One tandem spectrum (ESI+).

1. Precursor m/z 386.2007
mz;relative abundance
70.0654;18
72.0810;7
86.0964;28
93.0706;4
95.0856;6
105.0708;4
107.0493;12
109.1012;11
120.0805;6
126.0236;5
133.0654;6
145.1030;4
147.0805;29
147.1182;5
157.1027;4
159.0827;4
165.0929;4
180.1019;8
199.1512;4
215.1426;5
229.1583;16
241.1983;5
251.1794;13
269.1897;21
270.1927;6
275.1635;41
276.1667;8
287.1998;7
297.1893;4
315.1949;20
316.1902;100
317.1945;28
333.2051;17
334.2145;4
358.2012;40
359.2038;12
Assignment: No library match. No confident formula. By mass alone: 120.0805 C8H10N+, 109.1012 C8H13+, 107.0493 C7H7O+, 95.0856 C7H11+, 86.0964 C5H12N+, 72.0810 C4H10N+, 70.0654 C4H8N+. Retention time: 3.0 min.

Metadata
Species: Mus musculus
Mass spectrometer: Q-Exactive
Preparation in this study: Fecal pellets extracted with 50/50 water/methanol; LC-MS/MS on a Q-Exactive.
Setting: In chamber
Latitude and longitude as deposited: 32.84 N, 117.26 W
Material: feces
Medium: high-fat diet
Genotype: LDLR knockout
Treatment: intermittent hypoxia (IHH)
Dose: 8 weeks
Time: collection 9
Cage: 2
Extract: 50/50 water/methanol
Study: Mouse Fecal Metabolites
Tags: Mouse, Fecal, Feces
